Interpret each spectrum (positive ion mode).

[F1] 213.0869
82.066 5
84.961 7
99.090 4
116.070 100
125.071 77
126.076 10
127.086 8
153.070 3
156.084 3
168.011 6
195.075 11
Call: The ion is C9H13N2O4+. Likely class: Carboxylic acids and derivatives. This scan alone may not settle the call. RT 1.0 min.
Annotated peaks: 127.086 C6H11N2O+ (loss of C3H2O3) | 125.071 C6H9N2O+ (loss of C3H4O3) | 116.070 C5H10NO2+ (loss of C4H3NO2) | 82.066 C5H8N+ (loss of C4H5NO4)

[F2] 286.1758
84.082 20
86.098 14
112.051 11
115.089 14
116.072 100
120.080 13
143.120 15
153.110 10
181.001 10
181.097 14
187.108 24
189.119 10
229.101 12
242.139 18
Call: The ion is C13H24N3O4+. This scan alone may not settle the call. Much of the strong signal is not assigned to this ion. RT 1.1 min.

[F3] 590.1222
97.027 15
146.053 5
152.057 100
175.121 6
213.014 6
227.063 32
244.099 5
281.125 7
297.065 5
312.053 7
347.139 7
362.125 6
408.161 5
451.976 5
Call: Tentative composition C19H25N7O13P+. RT 1.3 min.
Candidates for C19H24N7O13P [M+H]+, with the chance of each: Nc1nc2c(ncn2C2OC(CO)C(OP(=O)(O)OCC3OC(n4ccc(=O)[nH]c4=O)C(O)C3O)C2O)c(=O)[nH]1 (0.19) | N=c1nc(O)c2ncn(C3OC(COP(=O)(O)OC4C(O)C(CO)OC4n4ccc(O)nc4=O)C(O)C3O)c2[nH]1 (0.09) | Nc1nc2c(ncn2C2OC(COP(=O)(O)OC3C(CO)OC(n4ccc(=O)[nH]c4=O)C3O)C(O)C2O)c(=O)[nH]1 (0.08) | Nc1nc2c(ncn2C2OC(COP(=O)(O)OCC3OC(n4ccc(=O)[nH]c4=O)C(O)C3O)C(O)C2O)c(=O)[nH]1 (0.06) | none of these (0.58)
Annotated peaks: 408.161 C16H22N7O6+ (loss of C3H3O7P) | 152.057 C5H6N5O+

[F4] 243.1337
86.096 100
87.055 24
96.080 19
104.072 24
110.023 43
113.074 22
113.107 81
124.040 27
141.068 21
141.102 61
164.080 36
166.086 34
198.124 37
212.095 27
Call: C11H19N2O4+; most likely C11H18N2O4 as [M+H]+. No structure assigned. RT 1.2 min.
Annotated peaks: 166.086 C9H12NO2+ (loss of C2H7NO2) | 141.102 C7H13N2O+ (loss of C4H6O3) | 124.040 C6H6NO2+ (loss of C5H13NO2) | 113.107 C6H13N2+ (loss of C5H6O4) | 110.023 C5H4NO2+ (loss of C6H15NO2) | 87.055 C3H7N2O+ (loss of C8H12O3) | 86.096 C5H12N+ (loss of C6H7NO4)

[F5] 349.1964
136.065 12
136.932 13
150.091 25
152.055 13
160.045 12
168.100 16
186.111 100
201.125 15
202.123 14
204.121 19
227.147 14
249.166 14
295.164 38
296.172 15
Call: C15H29N2O7+; most likely C15H28N2O7 as [M+H]+. No structure assigned. This scan alone may not settle the call. RT 1.3 min.
Annotated peaks: 296.172 C12H26NO7+ (loss of C3H3N) | 295.164 C15H23N2O4+ (loss of 3 H2O) | 202.123 C13H16NO+ (loss of C2H13NO6) | 186.111 C9H16NO3+ (loss of C6H13NO4) | 152.055 C4H10NO5+ (loss of C11H19NO2) | 150.091 C9H12NO+ (loss of C6H17NO6)

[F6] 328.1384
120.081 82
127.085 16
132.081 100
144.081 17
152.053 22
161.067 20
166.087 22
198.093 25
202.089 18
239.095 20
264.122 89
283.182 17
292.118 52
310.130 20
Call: Tentative composition C15H22NO7+. RT 1.2 min.
Annotated peaks: 310.130 C15H20NO6+ (loss of H2O) | 292.118 C15H18NO5+ (loss of 2 H2O) | 264.122 C14H18NO4+ (loss of CH2O2 + H2O) | 239.095 C15H13NO2+• | 144.081 C10H10N+ (loss of C5H12O7) | 132.081 C9H10N+ (loss of C6H12O7) | 120.081 C8H10N+

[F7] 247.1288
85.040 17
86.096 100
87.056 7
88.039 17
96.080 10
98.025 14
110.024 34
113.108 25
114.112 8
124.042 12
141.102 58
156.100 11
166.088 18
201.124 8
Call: [M+H]+ of C10H18N2O5; a weak lead is aspartylleucine, CC(C)CC(NC(=O)C(N)CC(=O)O)C(=O)O or something close to it. Likely class: Carboxylic acids and derivatives. RT 1.2 min.
Candidates for C10H18N2O5 [M+H]+, with the chance of each: aspartylleucine, CC(C)CC(NC(=O)C(N)CC(=O)O)C(=O)O (0.60) | Asp-Ile, CCC(C)C(NC(=O)C(N)CC(=O)O)C(=O)O (0.08) | none of these (0.32)
Annotated peaks: 201.124 C9H17N2O3+ (loss of CH2O2) | 141.102 C7H13N2O+ (loss of C3H6O4) | 113.108 C6H13N2+ (loss of C4H6O5) | 110.024 C5H4NO2+ (loss of C5H15NO3) | 98.025 C4H4NO2+ (loss of C6H15NO3) | 96.080 C6H10N+ (loss of C4H9NO5) | 88.039 C3H6NO2+ (loss of C7H13NO3) | 87.056 C3H7N2O+ (loss of C7H12O4) | 86.096 C5H12N+ (loss of C5H7NO5) | 85.040 C3H5N2O+ (loss of C7H14O4)

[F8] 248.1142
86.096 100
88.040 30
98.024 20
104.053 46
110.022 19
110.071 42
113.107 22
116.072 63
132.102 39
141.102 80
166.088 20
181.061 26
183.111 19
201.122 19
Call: Tentative composition C10H19N2O3S+. The selected precursor is its M+1 isotope peak. RT 1.4 min.

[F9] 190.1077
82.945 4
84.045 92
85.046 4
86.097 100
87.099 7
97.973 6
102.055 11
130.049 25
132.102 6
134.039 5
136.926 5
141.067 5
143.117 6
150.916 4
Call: The ion is C8H16NO4+. Likely class: Carboxylic acids and derivatives. This scan alone may not settle the call. RT 1.2 min.
Annotated peaks: 132.102 C6H14NO2+ (loss of C2H2O2) | 130.049 C5H8NO3+ (loss of C3H8O) | 102.055 C4H8NO2+ (loss of C4H8O2) | 86.097 C5H12N+ (loss of C3H4O4) | 84.045 C4H6NO+ (loss of C4H10O3)

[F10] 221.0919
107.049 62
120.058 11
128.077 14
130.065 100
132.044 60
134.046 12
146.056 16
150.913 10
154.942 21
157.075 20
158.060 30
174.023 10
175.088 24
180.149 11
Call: C11H13N2O3+; most likely C11H12N2O3 as [M+H]+. No structure assigned. RT 1.3 min.
Candidates for C11H12N2O3 [M+H]+, with the chance of each: 2-hydroxy-tryptophan, NC(Cc1c(O)[nH]c2ccccc12)C(=O)O (0.14) | none of these (0.86)
Annotated peaks: 158.060 C10H8NO+ (loss of CH5NO2) | 132.044 C8H6NO+ (loss of C3H7NO2) | 130.065 C9H8N+ (loss of C2H5NO3) | 120.058 C8H8O+• | 107.049 C7H7O+ (loss of C4H6N2O2)

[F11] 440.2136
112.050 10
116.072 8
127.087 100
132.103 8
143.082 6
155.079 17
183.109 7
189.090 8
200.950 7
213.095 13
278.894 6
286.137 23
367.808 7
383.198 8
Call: Tentative composition C19H30N5O7+. RT 1.2 min.
Annotated peaks: 286.137 C7H20N5O7+ (loss of C12H10) | 189.090 C12H13O2+ | 183.109 C4H15N4O4+ | 143.082 C6H11N2O2+ | 127.087 C6H11N2O+ | 112.050 C4H6N3O+

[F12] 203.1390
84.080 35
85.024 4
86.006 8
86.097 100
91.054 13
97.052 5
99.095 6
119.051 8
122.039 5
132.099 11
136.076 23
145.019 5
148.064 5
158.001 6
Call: C9H19N2O3+; most likely C9H18N2O3 as [M+H]+. No structure assigned. RT 1.1 min.
Candidates for C9H18N2O3 [M+H]+, with the chance of each: Leu-ala, CC(C)CC(N)C(=O)NC(C)C(=O)O (0.04) | Ala-Ile, CCC(C)C(NC(=O)C(C)N)C(=O)O (0.04) | H-Beta-Ala-Leu-OH, CC(C)CC(NC(=O)CCN)C(=O)O (0.04) | Ala-Leu, CC(C)CC(NC(=O)C(C)N)C(=O)O (0.03) | none of these (0.85)
Annotated peaks: 136.076 C8H10NO+ (loss of CH9NO2) | 91.054 C7H7+ (loss of C2H12N2O3) | 86.097 C5H12N+ (loss of C4H7NO3) | 84.080 C5H10N+ (loss of C4H9NO3)

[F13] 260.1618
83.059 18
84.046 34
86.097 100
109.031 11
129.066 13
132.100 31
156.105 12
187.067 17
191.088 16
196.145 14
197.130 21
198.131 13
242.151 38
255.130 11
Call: The ion is C11H22N3O4+. This scan alone may not settle the call. RT 1.1 min.

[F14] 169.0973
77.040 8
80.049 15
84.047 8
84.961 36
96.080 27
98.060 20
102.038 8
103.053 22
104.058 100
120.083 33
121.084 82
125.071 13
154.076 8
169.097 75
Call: Tentative composition C8H13N2O2+. RT 1.2 min.
Candidates for C8H12N2O2 [M+H]+, with the chance of each: Cyclo(-Ala-Pro), CC1N=C(O)C2CCCN2C1=O (0.41) | none of these (0.59)
Annotated peaks: 169.097 precursor | 125.071 C6H9N2O+ (loss of C2H4O) | 98.060 C5H8NO+ (loss of C3H5NO) | 96.080 C6H10N+ (loss of C2H3NO2) | 80.049 C5H6N+ (loss of C3H7NO2)

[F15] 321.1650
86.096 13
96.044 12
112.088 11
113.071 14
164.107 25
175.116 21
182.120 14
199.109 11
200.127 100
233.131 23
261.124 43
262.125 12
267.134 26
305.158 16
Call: Losses from the precursor: 3 H2O to 267.134. Low-mass fragments fit 164.107 C10H14NO+, 113.071 C5H9N2O+, 86.096 C5H12N+. RT 1.0 min.

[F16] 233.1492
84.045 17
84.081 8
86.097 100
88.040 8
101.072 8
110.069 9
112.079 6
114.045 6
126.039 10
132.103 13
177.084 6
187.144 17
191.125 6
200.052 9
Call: C10H21N2O4+; most likely C10H20N2O4 as [M+H]+. No structure assigned. Likely class: Carboxylic acids and derivatives. RT 1.2 min.
Annotated peaks: 187.144 C9H19N2O2+ (loss of CH2O2) | 132.103 C6H14NO2+ (loss of C4H7NO2) | 88.040 C3H6NO2+ (loss of C7H15NO2) | 86.097 C5H12N+ (loss of C5H9NO4) | 84.081 C5H10N+ (loss of C5H11NO4) | 84.045 C4H6NO+ (loss of C6H15NO3)

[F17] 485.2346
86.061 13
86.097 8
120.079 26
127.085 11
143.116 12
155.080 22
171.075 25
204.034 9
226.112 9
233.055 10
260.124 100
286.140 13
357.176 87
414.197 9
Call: Tentative composition C20H33N6O8+. This scan alone may not settle the call. RT 1.1 min.
Annotated peaks: 414.197 C17H28N5O7+ (loss of C3H5NO) | 357.176 C15H25N4O6+ (loss of C5H8N2O2) | 286.140 C12H20N3O5+ (loss of C8H13N3O3) | 260.124 C10H18N3O5+ | 233.055 C11H9N2O4+ | 155.080 C5H9N5O+• | 86.061 C4H8NO+

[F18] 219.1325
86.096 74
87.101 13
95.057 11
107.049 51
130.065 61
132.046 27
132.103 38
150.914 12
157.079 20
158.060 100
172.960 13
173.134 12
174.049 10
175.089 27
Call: The ion is C9H19N2O4+. This scan alone may not settle the call. Much of the strong signal is not assigned to this ion. RT 1.2 min.

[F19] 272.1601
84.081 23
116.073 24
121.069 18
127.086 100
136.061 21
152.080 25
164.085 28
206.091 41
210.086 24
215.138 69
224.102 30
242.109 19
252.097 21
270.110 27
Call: The ion is C12H22N3O4+. This scan alone may not settle the call. RT 1.0 min.

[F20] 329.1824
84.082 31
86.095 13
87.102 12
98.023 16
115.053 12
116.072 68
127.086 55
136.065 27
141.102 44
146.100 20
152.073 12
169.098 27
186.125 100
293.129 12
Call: Tentative composition C14H25N4O5+. RT 1.3 min.
Candidates for C14H24N4O5 [M+H]+, with the chance of each: Asn-Val-Pro, CC(C)C(NC(=O)C(N)CC(N)=O)C(=O)N1CCCC1C(=O)O (0.32) | Val-Asn-Pro, CC(C)C(N)C(=O)NC(CC(N)=O)C(=O)N1CCCC1C(=O)O (0.05) | CCCC(NC(=O)C(N)CC(N)=O)C(=O)N1CCCC1C(=O)O (in silico) (0.03) | none of these (0.60)
Annotated peaks: 169.098 C8H13N2O2+ (loss of C6H12N2O3) | 141.102 C7H13N2O+ (loss of C7H12N2O4) | 127.086 C6H11N2O+ | 98.023 C4H4NO2+ | 84.082 C5H10N+

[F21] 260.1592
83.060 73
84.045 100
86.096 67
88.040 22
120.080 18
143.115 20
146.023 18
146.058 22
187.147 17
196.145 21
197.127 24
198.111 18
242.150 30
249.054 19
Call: C11H22N3O4+; most likely C11H21N3O4 as [M+H]+. No structure assigned. Likely class: Carboxylic acids and derivatives. This scan alone may not settle the call. RT 1.1 min.
Candidates for C11H21N3O4 [M+H]+, with the chance of each: Gln-Leu, CC(C)CC(NC(=O)C(N)CCC(N)=O)C(=O)O (0.44) | Gln-Ile, CCC(C)C(NC(=O)C(N)CCC(N)=O)C(=O)O (0.04) | none of these (0.52)
Annotated peaks: 242.150 C11H20N3O3+ (loss of H2O) | 198.111 C10H16NO3+ (loss of CH6N2O) | 196.145 C10H18N3O+ (loss of CH2O2 + H2O) | 120.080 C8H10N+ (loss of C3H12N2O4) | 88.040 C3H6NO2+ (loss of C8H16N2O2) | 86.096 C5H12N+ (loss of C6H10N2O4) | 84.045 C4H6NO+ (loss of C7H16N2O3) | 83.060 C4H7N2+ (loss of C7H15NO4)

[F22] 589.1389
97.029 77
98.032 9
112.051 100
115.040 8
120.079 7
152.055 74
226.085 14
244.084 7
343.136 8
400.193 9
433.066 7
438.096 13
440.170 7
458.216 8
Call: [M+H]+ of C19H25N8O12P; a weak lead is Nc1ccn(C2OC(COP(=O)(O)OC3C(O)C(CO)OC3n3cnc4c(=O)[nH]c(N)nc43)C(O)C2O)c(=O)n1 or something close to it. RT 1.0 min.
Candidates for C19H25N8O12P [M+H]+, with the chance of each: Nc1ccn(C2OC(COP(=O)(O)OC3C(CO)OC(n4cnc5c(=O)[nH]c(N)nc54)C3O)C(O)C2O)c(=O)n1 (0.24) | Nc1ccn(C2OC(CO)C(OP(=O)(O)OCC3OC(n4cnc5c(=O)[nH]c(N)nc54)C(O)C3O)C2O)c(=O)n1 (0.13) | N=c1ccn(C2OC(CO)C(O)C2OP(=O)(O)OCC2OC(n3cnc4c(O)nc(=N)[nH]c43)C(O)C2O)c(O)n1 (0.05) | Nc1ccn(C2OC(COP(=O)(O)OC3C(O)C(CO)OC3n3cnc4c(=O)[nH]c(N)nc43)C(O)C2O)c(=O)n1 (0.03) | none of these (0.55)
Annotated peaks: 152.055 C4H10NO5+ | 112.051 C4H6N3O+ | 97.029 C5H5O2+

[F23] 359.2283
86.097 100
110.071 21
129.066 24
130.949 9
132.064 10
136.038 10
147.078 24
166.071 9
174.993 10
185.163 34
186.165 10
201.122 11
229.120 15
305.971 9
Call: Tentative composition C16H31N4O5+. This scan alone may not settle the call. RT 1.0 min.
Candidates for C16H30N4O5 [M+H]+, with the chance of each: Leu-Val-Gln, CC(C)CC(N)C(=O)NC(C(=O)NC(CCC(N)=O)C(=O)O)C(C)C (0.16) | Val-Ile-Gln, CCC(C)C(NC(=O)C(N)C(C)C)C(=O)NC(CCC(N)=O)C(=O)O (0.06) | Ile-Val-Gln, CCC(C)C(N)C(=O)NC(C(=O)NC(CCC(N)=O)C(=O)O)C(C)C (0.06) | Val-Leu-Gln, CC(C)CC(NC(=O)C(N)C(C)C)C(=O)NC(CCC(N)=O)C(=O)O (0.03) | none of these (0.69)
Annotated peaks: 229.120 C13H15N3O+• | 166.071 C5H12NO5+ (loss of C11H19N3) | 136.038 C5H4N4O+• | 129.066 C5H9N2O2+ | 110.071 C5H8N3+ | 86.097 C5H12N+

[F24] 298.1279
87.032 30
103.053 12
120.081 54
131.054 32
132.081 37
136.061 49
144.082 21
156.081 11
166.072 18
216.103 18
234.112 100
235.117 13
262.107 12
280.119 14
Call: C14H20NO6+; most likely C14H19NO6 as [M+H]+. No structure assigned. RT 1.2 min.
Candidates for C14H19NO6 [M+H]+, with the chance of each: O=C(O)C(Cc1ccccc1)NCC1(O)OCC(O)C1O (0.38) | O=CC(O)C(O)C(O)CNC(Cc1ccccc1)C(=O)O (in silico) (0.03) | none of these (0.59)
Annotated peaks: 280.119 C14H18NO5+ (loss of H2O) | 262.107 C14H16NO4+ (loss of 2 H2O) | 234.112 C13H16NO3+ (loss of CH2O2 + H2O) | 216.103 C13H14NO2+ (loss of CH6O4) | 156.081 C11H10N+ (loss of C3H10O6) | 132.081 C9H10N+ (loss of C5H10O6) | 120.081 C8H10N+ (loss of C6H10O6) | 103.053 C8H7+ (loss of C6H13NO6)

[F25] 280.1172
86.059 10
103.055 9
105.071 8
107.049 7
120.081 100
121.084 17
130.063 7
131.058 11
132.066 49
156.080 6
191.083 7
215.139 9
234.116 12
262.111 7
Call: Tentative composition C14H18NO5+. RT 1.3 min.
Annotated peaks: 156.080 C11H10N+ (loss of C3H8O5) | 132.066 C5H10NO3+ (loss of C9H8O2) | 120.081 C8H10N+ (loss of C6H8O5) | 107.049 C7H7O+ (loss of C7H11NO4) | 105.071 C8H9+ (loss of C6H9NO5) | 86.059 C4H8NO+ (loss of C10H10O4)

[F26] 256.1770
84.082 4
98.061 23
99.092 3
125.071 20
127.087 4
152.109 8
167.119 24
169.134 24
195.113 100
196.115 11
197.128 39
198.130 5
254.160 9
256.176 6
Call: Tentative composition C11H22N5O2+. RT 1.0 min.
Candidates for C11H21N5O2 [M+H]+, with the chance of each: CC(C)C1NC(=O)C(CCCNC(=N)N)NC1=O (in silico) (0.16) | none of these (0.84)
Annotated peaks: 256.176 precursor | 197.128 C10H17N2O2+ (loss of CH5N3) | 195.113 C10H15N2O2+ (loss of CH7N3) | 169.134 C9H17N2O+ (loss of C2H5N3O) | 167.119 C9H15N2O+ (loss of C2H7N3O) | 127.087 C6H11N2O+ (loss of C5H11N3O) | 125.071 C6H9N2O+ (loss of C5H13N3O) | 98.061 C5H8NO+ (loss of C6H14N4O)

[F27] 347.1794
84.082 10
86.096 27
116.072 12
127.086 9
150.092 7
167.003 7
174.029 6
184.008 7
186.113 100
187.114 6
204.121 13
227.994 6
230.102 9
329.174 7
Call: Low-mass fragments fit 150.092 C9H12NO+, 86.096 C5H12N+, 84.082 C5H10N+. Possible markers: 86.096 (leucine or isoleucine immonium). RT 1.4 min.

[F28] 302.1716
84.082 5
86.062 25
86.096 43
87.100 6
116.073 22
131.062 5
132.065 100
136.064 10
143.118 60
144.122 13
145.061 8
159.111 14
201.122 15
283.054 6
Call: C13H24N3O5+; most likely C13H23N3O5 as [M+H]+. No structure assigned. Likely class: Carboxylic acids and derivatives. RT 1.4 min.
Candidates for C13H23N3O5 [M+H]+, with the chance of each: CC(C)CC(NC(=O)CN)C(=O)N1CC(O)CC1C(=O)O (0.15) | CC(C)CC(N)C(=O)NCC(=O)N1CC(O)CC1C(=O)O (in silico) (0.04) | none of these (0.81)
Annotated peaks: 145.061 C5H9N2O3+ (loss of C8H15NO2) | 143.118 C7H15N2O+ (loss of C6H9NO4) | 132.065 C5H10NO3+ (loss of C8H14N2O2) | 86.096 C5H12N+

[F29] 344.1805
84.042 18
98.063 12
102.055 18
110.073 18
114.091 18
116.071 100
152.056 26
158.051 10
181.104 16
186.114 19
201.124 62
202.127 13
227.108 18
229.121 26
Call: [M+H]+ of C15H25N3O6; a weak lead is Glu-Val-Pro, CC(C)C(NC(=O)C(N)CCC(=O)O)C(=O)N1CCCC1C(=O)O or something close to it. Likely class: Carboxylic acids and derivatives. This scan alone may not settle the call. RT 1.3 min.
Candidates for C15H25N3O6 [M+H]+, with the chance of each: Glu-Val-Pro, CC(C)C(NC(=O)C(N)CCC(=O)O)C(=O)N1CCCC1C(=O)O (0.38) | Val-Glu-Pro, CC(C)C(N)C(=O)NC(CCC(=O)O)C(=O)N1CCCC1C(=O)O (0.03) | none of these (0.59)
Annotated peaks: 229.121 C13H15N3O+• | 201.124 C9H17N2O3+ (loss of C6H9NO3) | 186.114 C9H16NO3+ (loss of C6H10N2O3) | 152.056 C4H10NO5+ (loss of C11H16N2O) | 116.071 C5H10NO2+ | 114.091 C6H12NO+ | 102.055 C4H8NO2+

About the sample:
Sample origin: Parabacteroides merdae
Mass spectrometer: maXis
Preparation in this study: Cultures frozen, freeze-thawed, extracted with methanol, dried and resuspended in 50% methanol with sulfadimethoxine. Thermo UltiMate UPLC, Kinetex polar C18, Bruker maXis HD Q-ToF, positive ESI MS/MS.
Extract: methanol
Method: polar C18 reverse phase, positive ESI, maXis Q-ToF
Time: 72 h anaerobic incubation
Medium: fecal culture medium with bile salts
Material: bacterial culture
Strain: Parabacteroides merdae CL03T12C32
Study: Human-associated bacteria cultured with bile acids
